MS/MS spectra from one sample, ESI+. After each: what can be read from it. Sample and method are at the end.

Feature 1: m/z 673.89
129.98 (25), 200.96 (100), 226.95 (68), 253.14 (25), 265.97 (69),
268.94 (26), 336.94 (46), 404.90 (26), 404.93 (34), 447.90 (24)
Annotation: Reads as inorganic or metal-containing ion. (p = 0.65). Elutes at 11.5 min.

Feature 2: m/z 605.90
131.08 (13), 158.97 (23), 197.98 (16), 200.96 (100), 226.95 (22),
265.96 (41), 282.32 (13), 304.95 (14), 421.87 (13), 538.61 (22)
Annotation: Reads as inorganic or metal-containing ion. (p = 0.65). Elutes at 10.9 min.

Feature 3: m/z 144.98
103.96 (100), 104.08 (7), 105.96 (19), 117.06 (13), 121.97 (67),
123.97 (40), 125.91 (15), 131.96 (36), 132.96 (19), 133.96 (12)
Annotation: Reads as inorganic or metal-containing ion. (p = 0.80). Elutes at 11.0 min.

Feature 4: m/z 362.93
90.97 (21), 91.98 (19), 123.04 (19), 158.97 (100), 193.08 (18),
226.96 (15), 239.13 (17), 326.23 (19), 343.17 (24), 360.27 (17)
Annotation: Reads as inorganic or metal-containing ion. A better scan would help confirm this. (p = 0.78). Elutes at 10.6 min.

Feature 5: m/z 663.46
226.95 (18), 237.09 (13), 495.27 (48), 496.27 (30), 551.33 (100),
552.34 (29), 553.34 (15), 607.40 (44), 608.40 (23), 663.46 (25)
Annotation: Tentative composition C42H64O4P+. Elutes at 11.2 min.

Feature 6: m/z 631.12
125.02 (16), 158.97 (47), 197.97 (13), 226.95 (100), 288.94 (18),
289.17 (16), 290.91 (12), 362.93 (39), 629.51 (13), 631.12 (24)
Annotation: Reads as inorganic or metal-containing ion. (p = 0.65). Elutes at 11.1 min.

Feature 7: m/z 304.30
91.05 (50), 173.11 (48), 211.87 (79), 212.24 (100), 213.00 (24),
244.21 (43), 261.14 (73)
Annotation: Tentative composition C21H38N+. A better scan would help confirm this. Elutes at 11.2 min.

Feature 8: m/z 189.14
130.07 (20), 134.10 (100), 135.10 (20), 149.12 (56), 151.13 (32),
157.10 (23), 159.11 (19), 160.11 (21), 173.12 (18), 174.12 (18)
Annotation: Tentative composition C12H17N2+. A better scan would help confirm this. Elutes at 10.6 min.

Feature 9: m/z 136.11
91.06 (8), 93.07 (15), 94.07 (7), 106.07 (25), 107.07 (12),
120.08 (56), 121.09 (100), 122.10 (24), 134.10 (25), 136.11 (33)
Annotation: Composition C9H14N+; not identified further. Elutes at 11.2 min.

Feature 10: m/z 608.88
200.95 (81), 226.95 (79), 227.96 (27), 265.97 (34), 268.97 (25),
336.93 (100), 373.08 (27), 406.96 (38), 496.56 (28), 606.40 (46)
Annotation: Reads as inorganic or metal-containing ion. (p = 0.65). Elutes at 11.0 min.

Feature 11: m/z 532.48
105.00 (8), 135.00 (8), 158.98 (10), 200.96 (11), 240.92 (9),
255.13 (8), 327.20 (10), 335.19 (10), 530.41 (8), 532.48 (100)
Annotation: Composition C32H63NNaO3+; not identified further. Another ion of the same compound would help confirm this. Elutes at 10.2 min.

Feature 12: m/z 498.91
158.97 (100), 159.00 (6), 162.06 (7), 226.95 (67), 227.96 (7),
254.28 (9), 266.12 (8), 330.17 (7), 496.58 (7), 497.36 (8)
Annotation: Reads as inorganic or metal-containing ion. A better scan would help confirm this. (p = 0.59). Elutes at 10.4 min.

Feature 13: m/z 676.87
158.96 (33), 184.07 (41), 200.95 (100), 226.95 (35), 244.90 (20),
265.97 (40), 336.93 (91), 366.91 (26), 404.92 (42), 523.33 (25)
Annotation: Reads as inorganic or metal-containing ion. (p = 0.65). Elutes at 10.4 min.

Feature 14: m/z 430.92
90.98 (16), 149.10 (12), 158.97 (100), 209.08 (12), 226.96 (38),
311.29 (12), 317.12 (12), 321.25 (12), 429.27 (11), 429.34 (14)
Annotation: Reads as inorganic or metal-containing ion. A better scan would help confirm this. (p = 0.75). Elutes at 10.6 min.

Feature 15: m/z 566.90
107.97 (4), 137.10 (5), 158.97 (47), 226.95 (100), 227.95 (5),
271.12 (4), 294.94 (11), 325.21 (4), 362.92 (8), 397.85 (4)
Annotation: Reads as inorganic or metal-containing ion. (p = 0.65). Elutes at 10.7 min.

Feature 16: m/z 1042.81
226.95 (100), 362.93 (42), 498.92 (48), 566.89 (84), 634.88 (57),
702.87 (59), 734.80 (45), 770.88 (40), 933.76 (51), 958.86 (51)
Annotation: Tentative composition C64H109NNaO8+. Another ion of the same compound would help confirm this. Elutes at 10.5 min.

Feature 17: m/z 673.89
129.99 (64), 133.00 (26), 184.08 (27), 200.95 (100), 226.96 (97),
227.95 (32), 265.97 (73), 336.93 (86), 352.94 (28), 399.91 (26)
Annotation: Reads as inorganic or metal-containing ion. (p = 0.65). Elutes at 10.9 min.

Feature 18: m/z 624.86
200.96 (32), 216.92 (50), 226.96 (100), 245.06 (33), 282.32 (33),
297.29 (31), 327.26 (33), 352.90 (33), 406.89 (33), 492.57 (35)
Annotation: Reads as inorganic or metal-containing ion. (p = 0.65). Elutes at 11.3 min.

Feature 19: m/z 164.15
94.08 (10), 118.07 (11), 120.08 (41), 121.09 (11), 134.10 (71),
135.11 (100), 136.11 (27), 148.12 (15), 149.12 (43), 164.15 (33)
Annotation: Likely formula C11H17N ([M+H]+, ion C11H18N+). A better scan would help confirm this. (p = 0.92). Elutes at 10.5 min.

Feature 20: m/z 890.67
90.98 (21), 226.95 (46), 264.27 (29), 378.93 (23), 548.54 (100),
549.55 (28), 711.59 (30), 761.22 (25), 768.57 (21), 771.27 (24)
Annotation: Tentative composition C48H92NO13+. A better scan would help confirm this. Elutes at 10.2 min.

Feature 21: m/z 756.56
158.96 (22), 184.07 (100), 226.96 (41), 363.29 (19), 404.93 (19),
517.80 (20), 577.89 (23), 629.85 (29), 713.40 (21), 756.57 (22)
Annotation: Tentative composition C42H79NO8P+. A better scan would help confirm this. Elutes at 10.2 min.

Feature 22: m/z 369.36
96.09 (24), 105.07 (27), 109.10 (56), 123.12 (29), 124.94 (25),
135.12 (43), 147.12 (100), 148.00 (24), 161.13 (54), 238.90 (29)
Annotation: Composition C27H45+; not identified further. A better scan would help confirm this. Elutes at 10.6 min.

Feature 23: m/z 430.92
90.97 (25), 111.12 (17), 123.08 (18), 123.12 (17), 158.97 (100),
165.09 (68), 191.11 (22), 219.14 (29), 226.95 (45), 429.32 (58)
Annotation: Reads as inorganic or metal-containing ion. A better scan would help confirm this. (p = 0.65). Elutes at 10.1 min.

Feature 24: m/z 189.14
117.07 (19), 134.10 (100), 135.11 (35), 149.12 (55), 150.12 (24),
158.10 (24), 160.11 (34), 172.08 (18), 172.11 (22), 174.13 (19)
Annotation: Tentative composition C12H17N2+. A better scan would help confirm this. Elutes at 10.7 min.

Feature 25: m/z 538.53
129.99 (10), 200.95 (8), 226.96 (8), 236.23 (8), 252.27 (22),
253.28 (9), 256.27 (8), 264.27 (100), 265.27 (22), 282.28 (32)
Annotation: Probably Cer 34:1;O2, C34H67NO3, as [M+H]+. A better scan would help confirm this. (p = 0.73). Elutes at 11.0 min.

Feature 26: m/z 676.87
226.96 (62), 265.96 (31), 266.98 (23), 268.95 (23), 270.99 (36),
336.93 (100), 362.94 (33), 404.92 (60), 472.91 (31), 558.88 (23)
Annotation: Reads as inorganic or metal-containing ion. (p = 0.65). Elutes at 11.3 min.

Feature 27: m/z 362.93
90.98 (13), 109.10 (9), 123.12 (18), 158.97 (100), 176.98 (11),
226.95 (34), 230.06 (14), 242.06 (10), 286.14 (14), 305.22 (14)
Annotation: Reads as inorganic or metal-containing ion. A better scan would help confirm this. (p = 0.68). Elutes at 11.1 min.

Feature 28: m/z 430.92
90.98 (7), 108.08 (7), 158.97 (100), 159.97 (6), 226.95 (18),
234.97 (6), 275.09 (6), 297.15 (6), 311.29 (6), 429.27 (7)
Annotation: Reads as inorganic or metal-containing ion. A better scan would help confirm this. (p = 0.70). Elutes at 11.1 min.

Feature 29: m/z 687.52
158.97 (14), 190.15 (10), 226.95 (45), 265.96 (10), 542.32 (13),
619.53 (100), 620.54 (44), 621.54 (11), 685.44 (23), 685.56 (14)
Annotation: Reads as inorganic or metal-containing ion. (p = 0.65). Elutes at 11.1 min.

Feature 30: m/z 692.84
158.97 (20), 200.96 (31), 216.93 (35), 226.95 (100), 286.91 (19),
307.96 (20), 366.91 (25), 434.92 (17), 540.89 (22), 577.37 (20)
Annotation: Reads as inorganic or metal-containing ion. (p = 0.65). Elutes at 10.9 min.

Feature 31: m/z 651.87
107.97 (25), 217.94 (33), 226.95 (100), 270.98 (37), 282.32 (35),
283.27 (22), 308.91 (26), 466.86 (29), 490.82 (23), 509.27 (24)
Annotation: Reads as inorganic or metal-containing ion. (p = 0.65). Elutes at 10.7 min.

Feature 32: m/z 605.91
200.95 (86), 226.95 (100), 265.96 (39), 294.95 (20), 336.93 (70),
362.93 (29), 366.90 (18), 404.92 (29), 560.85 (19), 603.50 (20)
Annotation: Reads as inorganic or metal-containing ion. (p = 0.65). Elutes at 11.5 min.

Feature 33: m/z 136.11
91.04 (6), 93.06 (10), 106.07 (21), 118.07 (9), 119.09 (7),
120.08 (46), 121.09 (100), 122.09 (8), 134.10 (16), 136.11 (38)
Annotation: Composition C9H14N+; not identified further. Likely class: Pyridines and derivatives. A better scan would help confirm this. (p = 0.98). Elutes at 10.7 min.

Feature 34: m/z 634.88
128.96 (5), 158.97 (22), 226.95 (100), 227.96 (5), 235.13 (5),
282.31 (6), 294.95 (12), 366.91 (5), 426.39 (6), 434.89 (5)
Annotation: Reads as inorganic or metal-containing ion. (p = 0.65). Elutes at 10.5 min.

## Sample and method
Sample origin: Homo sapiens
Instrument: maXis
Sample: extract: ethyl acetate then methanol; clinical group: cystic fibrosis; method: Bruker maXis qTOF, positive mode, LC-MS/MS; material: sputum
Dataset: CF Sputum Samples Exacerbation Longitudinal
